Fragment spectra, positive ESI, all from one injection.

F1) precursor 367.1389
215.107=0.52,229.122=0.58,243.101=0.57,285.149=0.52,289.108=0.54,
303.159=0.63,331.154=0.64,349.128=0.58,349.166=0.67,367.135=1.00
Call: C18H23O8+; most likely C18H22O8 as [M+H]+. No structure assigned. Confidence 0.90. Eluted at 328 s.
Fragment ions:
  m/z 215.107 C14H15O2+ (loss of C4H8O6)
  m/z 243.101 C15H15O3+ (loss of C3H8O5)
  m/z 289.108 C16H17O5+ (loss of C2H6O3)
  m/z 367.135 precursor

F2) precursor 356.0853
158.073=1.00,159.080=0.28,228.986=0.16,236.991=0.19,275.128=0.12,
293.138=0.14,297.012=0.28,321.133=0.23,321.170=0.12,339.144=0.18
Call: Neutral losses: C3H9N to 297.012. Eluted at 329 s.

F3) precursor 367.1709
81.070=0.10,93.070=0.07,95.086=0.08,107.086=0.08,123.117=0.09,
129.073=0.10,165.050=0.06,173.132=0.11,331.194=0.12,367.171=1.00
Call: Low-mass fragments fit 173.132 C13H17+, 123.117 C9H15+, 107.086 C8H11+, 95.086 C7H11+, 93.070 C7H9+, 81.070 C6H9+. Eluted at 334 s.

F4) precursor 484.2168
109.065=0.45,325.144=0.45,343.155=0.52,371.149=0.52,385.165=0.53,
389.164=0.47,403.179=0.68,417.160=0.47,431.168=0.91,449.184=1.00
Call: Composition C23H34NO10+; not identified further. Confidence 0.99. Eluted at 341 s.
Fragment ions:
  m/z 109.065 C7H9O+
  m/z 325.144 C20H21O4+ (loss of C3H13NO6)
  m/z 343.155 C20H23O5+ (loss of C3H11NO5)
  m/z 371.149 C21H23O6+ (loss of C2H11NO4)
  m/z 385.165 C22H25O6+ (loss of CH9NO4)

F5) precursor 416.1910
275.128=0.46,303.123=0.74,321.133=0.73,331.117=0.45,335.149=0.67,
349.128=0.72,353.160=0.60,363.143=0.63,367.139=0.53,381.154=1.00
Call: Composition C19H30NO9+; not identified further. Confidence 1.00. Eluted at 347 s.
Fragment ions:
  m/z 275.128 C16H19O4+ (loss of C3H11NO5)
  m/z 303.123 C17H19O5+ (loss of C2H11NO4)
  m/z 321.133 C17H21O6+ (loss of C2H9NO3)
  m/z 349.128 C18H21O7+ (loss of CH9NO2)
  m/z 353.160 C18H25O7+ (loss of CH5NO2)
  m/z 367.139 C18H23O8+ (loss of CH7NO)

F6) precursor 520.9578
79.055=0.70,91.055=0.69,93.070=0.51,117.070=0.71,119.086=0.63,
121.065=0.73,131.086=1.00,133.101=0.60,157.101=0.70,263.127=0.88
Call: Low-mass fragments fit 157.101 C12H13+, 131.086 C10H11+, 121.065 C8H9O+, 119.086 C9H11+, 117.070 C9H9+, 93.070 C7H9+, 91.055 C7H7+, 79.055 C6H7+. Often a marker: 91.055 (benzyl or tropylium); isomers are possible. Eluted at 350 s.

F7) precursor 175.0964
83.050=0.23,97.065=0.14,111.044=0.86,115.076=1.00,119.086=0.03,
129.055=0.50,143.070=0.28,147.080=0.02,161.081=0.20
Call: Likely Dimethyl adipate, COC(=O)CCCCC(=O)OC (C8H14O4, [M+H]+). Class: Fatty Acyls. Confidence 0.75. Eluted at 350 s.
Fragment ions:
  m/z 83.050 C5H7O+ (loss of C3H8O3)
  m/z 97.065 C6H9O+ (loss of C2H6O3)
  m/z 111.044 C6H7O2+ (loss of C2H8O2)
  m/z 115.076 C6H11O2+ (piece *CCCCC(=O)OC)
  m/z 129.055 C6H9O3+ (loss of C2H6O)
  m/z 143.070 C7H11O3+ (loss of CH4O)
  m/z 161.081 C7H13O4+ (loss of CH2)
Structure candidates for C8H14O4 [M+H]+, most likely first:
  Dimethyl adipate, COC(=O)CCCCC(=O)OC: 0.75
  not listed: 0.25

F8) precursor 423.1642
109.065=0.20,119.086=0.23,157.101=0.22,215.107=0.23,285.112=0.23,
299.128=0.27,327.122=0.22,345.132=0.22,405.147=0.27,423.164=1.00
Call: Best ion formula, uncertain: C21H27O9+. Confidence 0.78. Eluted at 362 s.
Fragment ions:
  m/z 109.065 C7H9O+
  m/z 119.086 C9H11+
  m/z 157.101 C12H13+
  m/z 215.107 C14H15O2+
  m/z 285.112 C17H17O4+ (loss of C4H10O5)
  m/z 299.128 C18H19O4+ (loss of C3H8O5)
  m/z 423.164 precursor

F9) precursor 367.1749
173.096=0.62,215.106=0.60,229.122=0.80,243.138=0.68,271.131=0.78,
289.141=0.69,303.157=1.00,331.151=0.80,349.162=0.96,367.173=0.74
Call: Best ion formula, uncertain: C19H27O7+. A better scan would help confirm this. Eluted at 367 s.

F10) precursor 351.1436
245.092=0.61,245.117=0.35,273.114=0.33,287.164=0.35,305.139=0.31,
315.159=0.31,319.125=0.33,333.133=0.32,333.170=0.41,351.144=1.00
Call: C18H23O7+; most likely C18H22O7 as [M+H]+. No structure assigned. Confidence 0.85. Eluted at 368 s.
Fragment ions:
  m/z 245.117 C15H17O3+ (loss of C3H6O4)
  m/z 273.114 C16H17O4+ (loss of C2H6O3)
  m/z 305.139 C17H21O5+ (loss of CH2O2)
  m/z 351.144 precursor

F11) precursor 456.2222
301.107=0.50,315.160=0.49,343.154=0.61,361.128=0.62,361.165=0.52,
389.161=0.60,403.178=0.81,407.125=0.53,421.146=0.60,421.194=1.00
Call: Composition C22H34NO9+; not identified further. Eluted at 379 s.

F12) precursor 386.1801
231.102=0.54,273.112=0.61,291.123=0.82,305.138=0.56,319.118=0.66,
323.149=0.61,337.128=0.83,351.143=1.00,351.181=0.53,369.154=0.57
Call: C18H28NO8+; most likely C18H24O8 as [M+NH4]+. No structure assigned. Confidence 0.98. Eluted at 388 s.
Fragment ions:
  m/z 273.112 C16H17O4+ (loss of C2H11NO4)
  m/z 291.123 C16H19O5+ (loss of C2H9NO3)
  m/z 305.138 C17H21O5+ (loss of CH7NO3)
  m/z 319.118 C17H19O6+ (loss of CH9NO2)
  m/z 323.149 C17H23O6+ (loss of CH5NO2)
  m/z 337.128 C17H21O7+ (loss of CH7NO)

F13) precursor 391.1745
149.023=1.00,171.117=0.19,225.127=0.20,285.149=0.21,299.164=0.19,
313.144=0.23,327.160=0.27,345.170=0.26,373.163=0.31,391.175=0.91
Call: C21H27O7+; most likely C21H26O7 as [M+H]+. No structure assigned. Confidence 0.78. Eluted at 391 s.
Fragment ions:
  m/z 149.023 C8H5O3+
  m/z 171.117 C13H15+
  m/z 225.127 C16H17O+ (loss of C5H10O6)
  m/z 285.149 C18H21O3+ (loss of C3H6O4)
  m/z 299.164 C19H23O3+ (loss of C2H4O4)
  m/z 313.144 C19H21O4+ (loss of C2H6O3)
  m/z 327.160 C20H23O4+ (loss of CH2O2 + H2O)
  m/z 345.170 C20H25O5+ (loss of CH2O2)
  m/z 391.175 precursor
Structure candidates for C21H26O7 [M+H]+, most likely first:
  Salvinorin B, COC(=O)C1CC(O)C(=O)C2C1(C)CCC1C(=O)OC(c3ccoc3)CC12C: 0.18
  not listed: 0.82

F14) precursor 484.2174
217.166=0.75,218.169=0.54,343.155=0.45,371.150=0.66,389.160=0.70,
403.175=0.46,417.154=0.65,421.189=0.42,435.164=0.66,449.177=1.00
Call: Composition C23H34NO10+; not identified further. Confidence 1.00. Eluted at 405 s.
Fragment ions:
  m/z 343.155 C20H23O5+ (loss of C3H11NO5)
  m/z 371.150 C21H23O6+ (loss of C2H11NO4)
  m/z 389.160 C21H25O7+ (loss of C2H9NO3)

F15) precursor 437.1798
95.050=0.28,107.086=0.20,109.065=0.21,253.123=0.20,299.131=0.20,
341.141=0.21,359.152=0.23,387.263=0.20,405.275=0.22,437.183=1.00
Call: Best ion formula, uncertain: C22H29O9+. Confidence 0.66. Eluted at 413 s.
Fragment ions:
  m/z 95.050 C6H7O+
  m/z 107.086 C8H11+
  m/z 109.065 C7H9O+
  m/z 253.123 C17H17O2+ (loss of C5H12O7)
  m/z 437.183 precursor

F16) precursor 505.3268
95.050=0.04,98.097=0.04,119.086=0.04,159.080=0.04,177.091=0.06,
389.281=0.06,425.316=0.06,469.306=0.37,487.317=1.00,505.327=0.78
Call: C28H45N2O6+; most likely C28H44N2O6 as [M+H]+. No structure assigned. Confidence 0.88. Eluted at 443 s.
Fragment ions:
  m/z 98.097 C6H12N+
  m/z 159.080 C11H11O+
  m/z 177.091 C11H13O2+
  m/z 389.281 C23H37N2O3+ (loss of C5H8O3)
  m/z 487.317 C28H43N2O5+ (loss of H2O)
  m/z 505.327 precursor

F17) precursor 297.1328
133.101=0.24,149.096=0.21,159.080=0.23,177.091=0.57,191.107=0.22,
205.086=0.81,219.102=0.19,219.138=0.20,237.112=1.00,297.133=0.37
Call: C15H21O6+; most likely C15H20O6 as [M+H]+. No structure assigned. Confidence 0.93. Eluted at 450 s.
Fragment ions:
  m/z 149.096 C10H13O+ (loss of C5H8O5)
  m/z 159.080 C11H11O+ (loss of C4H10O5)
  m/z 177.091 C11H13O2+ (loss of C4H8O4)
  m/z 191.107 C12H15O2+ (loss of C3H6O4)
  m/z 205.086 C12H13O3+ (loss of C3H8O3)
  m/z 219.102 C13H15O3+ (loss of C2H6O3)
  m/z 219.138 C14H19O2+ (loss of CH2O4)
  m/z 297.133 precursor

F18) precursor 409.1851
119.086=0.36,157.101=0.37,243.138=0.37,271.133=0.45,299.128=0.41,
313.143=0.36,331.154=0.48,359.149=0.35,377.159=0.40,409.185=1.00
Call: C21H29O8+; most likely C21H28O8 as [M+H]+. No structure assigned. Confidence 0.92. Eluted at 456 s.
Fragment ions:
  m/z 119.086 C9H11+
  m/z 157.101 C12H13+
  m/z 243.138 C16H19O2+ (loss of C5H10O6)
  m/z 271.133 C17H19O3+ (loss of C4H10O5)
  m/z 299.128 C18H19O4+ (loss of C3H10O4)
  m/z 409.185 precursor

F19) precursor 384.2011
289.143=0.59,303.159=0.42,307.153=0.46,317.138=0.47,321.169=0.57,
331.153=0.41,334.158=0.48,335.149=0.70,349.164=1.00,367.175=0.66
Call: C19H30NO7+; most likely C19H26O7 as [M+NH4]+. No structure assigned. Eluted at 457 s.

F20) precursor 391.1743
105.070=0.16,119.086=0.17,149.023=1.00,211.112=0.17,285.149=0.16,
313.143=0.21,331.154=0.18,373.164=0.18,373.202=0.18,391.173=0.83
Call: Neutral losses: H2O to 373.164, C2H4O2 to 331.154, C6H12O6 to 211.112. Low-mass fragments fit 149.023 C8H5O3+, 119.086 C9H11+, 105.070 C8H9+. Often a marker: 149.023 (phthalate); isomers are possible. Eluted at 462 s.

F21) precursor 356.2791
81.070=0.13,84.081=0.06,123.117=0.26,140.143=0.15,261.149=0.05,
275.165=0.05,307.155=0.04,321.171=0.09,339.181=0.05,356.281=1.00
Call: Best ion formula, uncertain: C20H38NO4+. The call may need more than this one scan. Eluted at 464 s.

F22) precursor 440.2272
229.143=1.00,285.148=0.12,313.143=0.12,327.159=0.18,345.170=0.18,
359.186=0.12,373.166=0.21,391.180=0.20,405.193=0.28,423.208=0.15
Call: C22H34NO8+; most likely C22H30O8 as [M+NH4]+. No structure assigned. Confidence 0.74. Eluted at 465 s.
Fragment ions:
  m/z 229.143 C12H21O4+
  m/z 313.143 C19H21O4+ (loss of C3H13NO4)
  m/z 327.159 C20H23O4+ (loss of C2H11NO4)
  m/z 345.170 C20H25O5+ (loss of C2H9NO3)
  m/z 359.186 C21H27O5+ (loss of CH7NO3)
  m/z 373.166 C21H25O6+ (loss of CH9NO2)

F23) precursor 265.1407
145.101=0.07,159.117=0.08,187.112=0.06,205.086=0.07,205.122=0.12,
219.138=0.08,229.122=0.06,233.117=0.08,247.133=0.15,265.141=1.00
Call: Composition C13H22NaO4+; not identified further. This ion alone may not settle the call. Confidence 0.96. Eluted at 466 s.
Fragment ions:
  m/z 145.101 C11H13+ (loss of C2H9NaO4)
  m/z 159.117 C12H15+ (loss of CH7NaO4)
  m/z 187.112 C13H15O+ (loss of H7NaO3)
  m/z 205.122 C13H17O2+ (loss of H5NaO2)
  m/z 265.141 precursor

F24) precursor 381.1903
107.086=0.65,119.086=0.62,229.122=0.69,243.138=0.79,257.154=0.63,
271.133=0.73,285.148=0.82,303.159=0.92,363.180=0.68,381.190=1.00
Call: C20H29O7+; most likely C20H28O7 as [M+H]+. No structure assigned. Confidence 0.96. Eluted at 467 s.
Fragment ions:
  m/z 107.086 C8H11+
  m/z 119.086 C9H11+
  m/z 243.138 C16H19O2+ (loss of C4H10O5)
  m/z 257.154 C17H21O2+ (loss of C3H8O5)
  m/z 271.133 C17H19O3+ (loss of C3H10O4)
  m/z 285.148 C18H21O3+ (loss of C2H8O4)
  m/z 363.180 C20H27O6+ (loss of H2O)
  m/z 381.190 precursor

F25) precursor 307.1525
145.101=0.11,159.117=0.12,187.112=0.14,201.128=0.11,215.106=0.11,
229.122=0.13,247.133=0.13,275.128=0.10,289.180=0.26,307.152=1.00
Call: Neutral losses: CH4O to 275.128, C2H4O2 to 247.133, C6H10O5 to 145.101. Low-mass fragments fit 159.117 C12H15+, 145.101 C11H13+. Eluted at 476 s.

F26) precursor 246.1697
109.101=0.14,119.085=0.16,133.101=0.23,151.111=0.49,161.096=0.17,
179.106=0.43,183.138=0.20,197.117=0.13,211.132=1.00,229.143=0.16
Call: C12H24NO4+; most likely C12H20O4 as [M+NH4]+. No structure assigned. Confidence 0.99. Eluted at 480 s.
Fragment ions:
  m/z 109.101 C8H13+ (loss of C4H11NO4)
  m/z 119.085 C9H11+ (loss of C3H13NO4)
  m/z 151.111 C10H15O+ (loss of C2H9NO3)
  m/z 161.096 C11H13O+ (loss of CH11NO3)
  m/z 179.106 C11H15O2+ (loss of CH9NO2)
  m/z 183.138 C11H19O2+ (loss of CH5NO2)
  m/z 197.117 C11H17O3+ (loss of CH7NO)

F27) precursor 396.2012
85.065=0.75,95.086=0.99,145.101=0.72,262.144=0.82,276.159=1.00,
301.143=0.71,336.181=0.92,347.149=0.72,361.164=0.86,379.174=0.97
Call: Composition C20H30NO7+; not identified further. Confidence 0.99. Eluted at 482 s.
Fragment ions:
  m/z 85.065 C5H9O+
  m/z 95.086 C7H11+
  m/z 145.101 C11H13+
  m/z 262.144 C15H20NO3+ (loss of C5H10O4)
  m/z 301.143 C18H21O4+ (loss of C2H9NO3)
  m/z 336.181 C18H26NO5+ (loss of C2H4O2)
  m/z 347.149 C19H23O6+ (loss of CH7NO)

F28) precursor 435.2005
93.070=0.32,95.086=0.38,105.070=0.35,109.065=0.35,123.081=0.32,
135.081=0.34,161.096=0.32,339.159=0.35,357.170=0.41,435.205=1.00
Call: C23H31O8+; most likely C23H30O8 as [M+H]+. No structure assigned. Confidence 0.81. Eluted at 493 s.
Fragment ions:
  m/z 93.070 C7H9+
  m/z 95.086 C7H11+
  m/z 105.070 C8H9+
  m/z 109.065 C7H9O+
  m/z 123.081 C8H11O+
  m/z 135.081 C9H11O+
  m/z 161.096 C11H13O+
  m/z 339.159 C21H23O4+ (loss of C2H8O4)
  m/z 357.170 C21H25O5+ (loss of C2H6O3)
  m/z 435.205 precursor

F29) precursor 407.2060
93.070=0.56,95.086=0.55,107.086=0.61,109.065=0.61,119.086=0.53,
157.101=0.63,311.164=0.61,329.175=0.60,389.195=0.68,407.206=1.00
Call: C22H31O7+; most likely C22H30O7 as [M+H]+. No structure assigned. Class: Prenol lipids. Confidence 0.84. Eluted at 494 s.
Fragment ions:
  m/z 93.070 C7H9+
  m/z 95.086 C7H11+
  m/z 107.086 C8H11+
  m/z 109.065 C7H9O+
  m/z 119.086 C9H11+
  m/z 157.101 C12H13+
  m/z 311.164 C20H23O3+ (loss of C2H8O4)
  m/z 329.175 C20H25O4+ (loss of C2H6O3)
  m/z 407.206 precursor

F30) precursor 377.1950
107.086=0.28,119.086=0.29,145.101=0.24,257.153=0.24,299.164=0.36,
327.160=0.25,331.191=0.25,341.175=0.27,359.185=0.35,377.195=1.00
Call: C21H29O6+; most likely C21H28O6 as [M+H]+. No structure assigned. Class: Prenol lipids. Confidence 0.80. Eluted at 494 s.
Fragment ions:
  m/z 107.086 C8H11+
  m/z 119.086 C9H11+
  m/z 145.101 C11H13+
  m/z 299.164 C19H23O3+ (loss of C2H6O3)
  m/z 327.160 C20H23O4+ (loss of CH6O2)
  m/z 331.191 C20H27O4+ (loss of CH2O2)
  m/z 341.175 C21H25O4+ (loss of 2 H2O)
  m/z 377.195 precursor

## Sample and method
Source given for the study: environmental samples
MS platform: Q Exactive
Study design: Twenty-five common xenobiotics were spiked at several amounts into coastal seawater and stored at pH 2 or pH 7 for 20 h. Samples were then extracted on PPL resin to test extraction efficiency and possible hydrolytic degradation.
Dose: 0 ng
Material: seawater extracted on PPL resin
Time: 20 h
Setting: coastal seawater pier
Storage ph: 2
Treatment: xenobiotic mix spike
Dataset: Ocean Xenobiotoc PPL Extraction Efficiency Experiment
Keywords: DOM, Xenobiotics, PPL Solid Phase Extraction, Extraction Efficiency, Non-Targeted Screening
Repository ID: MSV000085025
